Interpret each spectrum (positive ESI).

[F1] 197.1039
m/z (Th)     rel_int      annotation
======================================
60.0453      17           C2H6NO+
69.0709      17           C5H9+
74.0967      57
83.0857      42           C6H11+
85.0761      46           C4H9N2+
97.0772      17           C5H9N2+
97.1022      18
100.0768     19           C5H10NO+ loss of C3H3N3O
110.0714     76           C5H8N3+ loss of C3H5NO2
111.0916     36           C6H11N2+ loss of C2H2N2O2
112.0872     40           C5H10N3+ loss of C3H3NO2
113.0825     56           C4H9N4+ loss of C4H4O2
137.0826     73           C6H9N4+ loss of C2H4O2
138.1045     25
151.0979     63           C7H11N4+ loss of CH2O2
153.1156     25
155.0929     70           C6H11N4O+ loss of C2H2O
156.1748     47
158.0611     18
179.0928     100          C8H11N4O+ loss of H2O
180.0988     16
197.1033     25           C8H13N4O2+ (precursor)
Annotation: Ion formula probably C8H13N4O2+. Estimated probability 0.72. Retention 418 s.

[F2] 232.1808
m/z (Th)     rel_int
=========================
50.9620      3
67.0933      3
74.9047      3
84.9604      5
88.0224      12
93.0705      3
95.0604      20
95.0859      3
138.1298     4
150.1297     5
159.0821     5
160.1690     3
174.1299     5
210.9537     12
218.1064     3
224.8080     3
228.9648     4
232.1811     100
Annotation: Ion formula probably C14H22N3+. The call may need more than this one scan. Retention 213 s.

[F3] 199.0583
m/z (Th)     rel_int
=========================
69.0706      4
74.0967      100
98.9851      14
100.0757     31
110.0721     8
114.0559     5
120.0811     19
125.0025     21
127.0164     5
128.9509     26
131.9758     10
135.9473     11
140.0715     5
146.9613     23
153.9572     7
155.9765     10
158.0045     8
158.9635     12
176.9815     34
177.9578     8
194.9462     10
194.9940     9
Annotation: Not annotated. Retention 62 s.

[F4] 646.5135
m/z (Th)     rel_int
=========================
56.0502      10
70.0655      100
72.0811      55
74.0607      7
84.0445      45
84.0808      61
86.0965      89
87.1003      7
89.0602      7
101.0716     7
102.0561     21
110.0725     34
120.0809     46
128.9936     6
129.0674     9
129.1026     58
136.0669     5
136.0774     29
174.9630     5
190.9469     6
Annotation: Fragments with one fitting formula: 120.0809 C8H10N+, 102.0561 C4H8NO2+, 101.0716 C4H9N2O+, 89.0602 C4H9O2+, 86.0965 C5H12N+, 84.0808 C5H10N+, 84.0445 C4H6NO+, 74.0607 C3H8NO+, 72.0811 C4H10N+, 70.0655 C4H8N+, 56.0502 C3H6N+. Retention 191 s.

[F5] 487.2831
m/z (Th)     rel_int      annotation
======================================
55.0550      2
57.0707      3
67.0550      5            C5H7+
69.0671      2
69.0701      10           C5H9+
81.0707      7            C6H9+
83.0858      9            C6H11+
93.0705      3
95.0857      9            C7H11+
97.1022      6            C7H13+
109.1026     4
121.1024     6
135.1180     4            C10H15+
148.9976     100          C2H7NaO4P+
176.9940     3
223.0378     8
339.2898     34           C21H39O3+
340.2926     10
379.2893     6
441.2438     3
469.2744     2
487.2806     98           C23H45NaO7P+ (precursor)
Annotation: Tentatively CCCCCCCCC=CCCCCCCCC(=O)OCC(O)COP(=O)(O)OCC or a related isomer (C23H45O7P, [M+Na]+). Class: Glycerophospholipids. Estimated probability 0.52. Retention 414 s.
Chance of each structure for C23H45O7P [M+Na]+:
26% CCCCCCCCC=CCCCCCCCC(=O)OCC(O)COP(=O)(O)OCC
25% CCCCCCCCC=CCCCCCCCC(=O)OCC(O)COP(=O)(OC)OC
49% not listed

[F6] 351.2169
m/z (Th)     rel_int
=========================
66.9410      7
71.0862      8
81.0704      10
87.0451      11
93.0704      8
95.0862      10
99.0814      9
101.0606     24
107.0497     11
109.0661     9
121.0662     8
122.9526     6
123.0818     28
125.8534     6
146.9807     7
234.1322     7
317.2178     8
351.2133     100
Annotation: Fragments with one fitting formula: 107.0497 C7H7O+, 101.0606 C5H9O2+, 99.0814 C6H11O+, 95.0862 C7H11+, 93.0704 C7H9+, 87.0451 C4H7O2+, 81.0704 C6H9+, 71.0862 C5H11+. Retention 218 s.

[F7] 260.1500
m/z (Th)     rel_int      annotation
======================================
57.0707      8            C4H9+
81.0337      24           C5H5O+
84.0445      12           C4H6NO+
84.0808      15           C5H10N+
85.0285      28           C4H5O2+
86.0965      48           C5H12N+
98.9842      100
109.0285     43           C6H5O2+
127.0391     17           C6H7O3+
128.0721     9
129.1026     12
132.1020     19           C6H14NO2+
134.0468     10
140.0708     27           C7H10NO2+
145.0514     8
163.0620     9
181.9820     13
196.1336     22           C11H18NO2+ loss of CH2O2 + H2O
199.9903     27
214.1438     43           C11H20NO3+ loss of CH2O2
238.9588     8
260.1488     28           C12H22NO5+ (precursor)
Annotation: Ion formula probably C12H22NO5+. Estimated probability 0.51. Retention 51 s.

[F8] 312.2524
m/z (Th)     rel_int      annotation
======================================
55.0547      21           C4H7+
57.0703      15           C4H9+
60.0448      31           C2H6NO+
67.0546      19           C5H7+
69.0701      28           C5H9+
71.0858      11           C5H11+
81.0700      22           C6H9+
83.0856      26           C6H11+
91.0542      21           C7H7+
95.0855      31           C7H11+
97.1012      27           C7H13+
107.0856     11           C8H11+
109.1012     18           C8H13+
119.0856     18           C9H11+
125.0962     15           C8H13O+
142.1592     15           C9H20N+
235.2053     12           C16H27O+ loss of C2H7NO2
252.2317     20           C16H30NO+ loss of C2H4O2
270.2422     40           C16H32NO2+ loss of C2H2O
294.2419     75           C18H32NO2+ loss of H2O
295.2466     18
312.2523     100          C18H34NO3+ (precursor)
Annotation: Composition C18H34NO3+; not identified further. This scan alone may not settle the call. Estimated probability 0.93. Retention 321 s.

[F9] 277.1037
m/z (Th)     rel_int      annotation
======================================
70.0658      12           C4H8N+
81.0339      11           C5H5O+
84.0445      90           C4H6NO+
84.0815      8            C5H10N+
85.0285      74           C4H5O2+
86.0969      9            C5H12N+
96.9226      16
98.9842      42
102.0551     42           C4H8NO2+
102.0923     18           C5H12NO+
109.0295     24           C6H5O2+
126.0235     19
130.0501     91           C5H8NO3+
148.0057     17
148.0607     100          C5H10NO4+
149.0258     17
180.9066     18
197.9550     26
214.0747     19
215.9634     13
260.0801     14
277.1051     81           C10H17N2O7+ (precursor)
Annotation: [M+H]+ of C10H16N2O7; best candidate, uncertain: .gamma.-Glutamyl-L-glutamic Acid, NC(CCC(=O)NC(CCC(=O)O)C(=O)O)C(=O)O. Estimated probability 0.66. Retention 47 s.
Chance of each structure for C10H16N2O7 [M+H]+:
66% .gamma.-Glutamyl-L-glutamic Acid, NC(CCC(=O)NC(CCC(=O)O)C(=O)O)C(=O)O
10% Glu-glu, NC(CCC(=O)O)C(=O)NC(CCC(=O)O)C(=O)O
24% not listed

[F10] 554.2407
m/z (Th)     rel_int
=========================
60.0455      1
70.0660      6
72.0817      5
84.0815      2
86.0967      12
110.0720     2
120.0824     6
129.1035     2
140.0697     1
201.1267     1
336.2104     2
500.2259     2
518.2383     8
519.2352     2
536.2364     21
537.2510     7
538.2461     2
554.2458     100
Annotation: Fragments with one fitting formula: 129.1035 C6H13N2O+, 86.0967 C5H12N+, 84.0815 C5H10N+, 72.0817 C4H10N+, 70.0660 C4H8N+, 60.0455 C2H6NO+. Retention 198 s.

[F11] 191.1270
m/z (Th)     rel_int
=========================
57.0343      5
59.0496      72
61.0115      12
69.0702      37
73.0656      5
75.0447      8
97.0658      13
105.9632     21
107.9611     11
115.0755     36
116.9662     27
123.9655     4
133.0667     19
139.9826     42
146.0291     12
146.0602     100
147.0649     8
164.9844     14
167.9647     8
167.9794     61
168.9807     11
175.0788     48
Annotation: Ion formula probably C9H19O4+. Some main peaks are unassigned, so the spectrum may be mixed. Retention 103 s.

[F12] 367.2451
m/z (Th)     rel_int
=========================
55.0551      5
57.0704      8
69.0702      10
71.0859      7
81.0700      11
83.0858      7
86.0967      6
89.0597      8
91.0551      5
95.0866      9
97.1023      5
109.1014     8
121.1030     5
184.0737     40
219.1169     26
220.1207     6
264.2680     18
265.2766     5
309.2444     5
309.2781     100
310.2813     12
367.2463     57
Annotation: Fragments with one fitting formula: 109.1014 C8H13+, 95.0866 C7H11+, 89.0597 C4H9O2+, 86.0967 C5H12N+, 83.0858 C6H11+, 81.0700 C6H9+, 71.0859 C5H11+, 69.0702 C5H9+, 57.0704 C4H9+. Retention 326 s.

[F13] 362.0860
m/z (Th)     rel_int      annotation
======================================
97.0285      15           C5H5O2+
136.0621     88           C5H6N5+
137.0458     1
137.0665     5
152.0568     100          C5H6N5O+
344.9740     1
362.0859     3            C11H17N5O7P+ (precursor)
Annotation: Ion formula probably C11H17N5O7P+. Estimated probability 0.57. Retention 28 s.
Chance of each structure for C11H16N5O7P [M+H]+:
30% COP(=O)(O)OC1C(CO)OC(n2cnc3c(N)ncnc32)C1O
3% COP(=O)(O)OCC1OC(n2cnc3c(N)ncnc32)C(O)C1O
67% not listed

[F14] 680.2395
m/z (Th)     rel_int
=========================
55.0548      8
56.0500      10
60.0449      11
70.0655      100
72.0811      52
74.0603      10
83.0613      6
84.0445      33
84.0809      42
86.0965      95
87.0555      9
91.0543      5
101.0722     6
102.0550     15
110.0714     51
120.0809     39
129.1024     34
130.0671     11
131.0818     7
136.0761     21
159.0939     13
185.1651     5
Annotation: Fragments with one fitting formula: 120.0809 C8H10N+, 102.0550 C4H8NO2+, 87.0555 C3H7N2O+, 86.0965 C5H12N+, 84.0809 C5H10N+, 84.0445 C4H6NO+, 83.0613 C4H7N2+, 74.0603 C3H8NO+, 72.0811 C4H10N+, 70.0655 C4H8N+, 60.0449 C2H6NO+, 56.0500 C3H6N+, 55.0548 C4H7+. Retention 232 s.

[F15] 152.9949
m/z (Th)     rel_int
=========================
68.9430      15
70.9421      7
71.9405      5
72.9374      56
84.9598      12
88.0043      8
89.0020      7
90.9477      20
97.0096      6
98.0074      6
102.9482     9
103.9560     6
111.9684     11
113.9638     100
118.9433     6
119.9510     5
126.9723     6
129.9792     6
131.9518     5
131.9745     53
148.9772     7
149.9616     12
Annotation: Likely inorganic or metal-containing ion. Estimated probability 0.80. Retention 469 s.

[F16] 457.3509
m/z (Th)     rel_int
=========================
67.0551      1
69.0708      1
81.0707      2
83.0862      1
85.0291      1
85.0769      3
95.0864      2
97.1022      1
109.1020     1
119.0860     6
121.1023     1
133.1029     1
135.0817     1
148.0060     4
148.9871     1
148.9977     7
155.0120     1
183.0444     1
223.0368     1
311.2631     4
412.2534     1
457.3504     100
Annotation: Composition C24H50NaO6+; not identified further. This ion alone may not settle the call. Retention 348 s.

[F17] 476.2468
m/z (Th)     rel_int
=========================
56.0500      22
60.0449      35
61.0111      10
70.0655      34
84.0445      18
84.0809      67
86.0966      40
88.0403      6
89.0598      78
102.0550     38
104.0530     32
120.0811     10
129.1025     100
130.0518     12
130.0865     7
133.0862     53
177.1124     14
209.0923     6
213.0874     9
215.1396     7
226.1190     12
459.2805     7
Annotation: Fragments with one fitting formula: 120.0811 C8H10N+, 102.0550 C4H8NO2+, 89.0598 C4H9O2+, 88.0403 C3H6NO2+, 86.0966 C5H12N+, 84.0809 C5H10N+, 84.0445 C4H6NO+, 70.0655 C4H8N+, 60.0449 C2H6NO+, 56.0500 C3H6N+. Retention 137 s.

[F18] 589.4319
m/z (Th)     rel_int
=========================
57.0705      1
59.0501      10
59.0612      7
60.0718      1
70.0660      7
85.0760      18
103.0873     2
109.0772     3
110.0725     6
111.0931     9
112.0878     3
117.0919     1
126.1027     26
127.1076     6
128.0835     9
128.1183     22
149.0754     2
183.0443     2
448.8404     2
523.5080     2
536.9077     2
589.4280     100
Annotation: Fragments with one fitting formula: 117.0919 C6H13O2+, 109.0772 C6H9N2+, 103.0873 C4H11N2O+, 85.0760 C4H9N2+, 70.0660 C4H8N+, 59.0612 C2H7N2+, 59.0501 C3H7O+, 57.0705 C4H9+. Retention 346 s.

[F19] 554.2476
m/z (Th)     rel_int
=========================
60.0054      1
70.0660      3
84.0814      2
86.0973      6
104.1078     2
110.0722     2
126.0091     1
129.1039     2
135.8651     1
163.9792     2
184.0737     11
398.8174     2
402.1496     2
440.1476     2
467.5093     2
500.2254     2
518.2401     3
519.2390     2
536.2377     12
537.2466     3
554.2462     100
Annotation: Neutral losses: H2O to 536.2377. Fragments with one fitting formula: 104.1078 C5H14NO+, 86.0973 C5H12N+, 84.0814 C5H10N+, 70.0660 C4H8N+. Candidate ion formulas, none certain: C25H42NNaO9P+ (77% of fragment height). Retention 221 s.

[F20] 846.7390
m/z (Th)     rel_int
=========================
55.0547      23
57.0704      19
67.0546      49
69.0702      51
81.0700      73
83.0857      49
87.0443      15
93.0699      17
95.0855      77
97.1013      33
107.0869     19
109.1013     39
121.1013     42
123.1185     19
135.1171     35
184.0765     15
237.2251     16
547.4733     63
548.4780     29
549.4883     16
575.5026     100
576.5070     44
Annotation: Fragments with one fitting formula: 135.1171 C10H15+, 121.1013 C9H13+, 109.1013 C8H13+, 97.1013 C7H13+, 95.0855 C7H11+, 93.0699 C7H9+, 87.0443 C4H7O2+, 83.0857 C6H11+, 81.0700 C6H9+, 69.0702 C5H9+, 67.0546 C5H7+, 57.0704 C4H9+, 55.0547 C4H7+. Retention 357 s.

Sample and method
Species: Mus musculus
Instrument: Q-Exactive
Preparation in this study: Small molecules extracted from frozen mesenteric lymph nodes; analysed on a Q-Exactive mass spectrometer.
Medium: high-fat diet
Treatment: room air control
Genotype: LDLR knockout
Time: 6 weeks
Latitude and longitude as deposited: 32.84 N, 117.26 W
Material: mesenteric lymph node
Study: Mouse Mesenteric Lymph Node Metabolites
Repository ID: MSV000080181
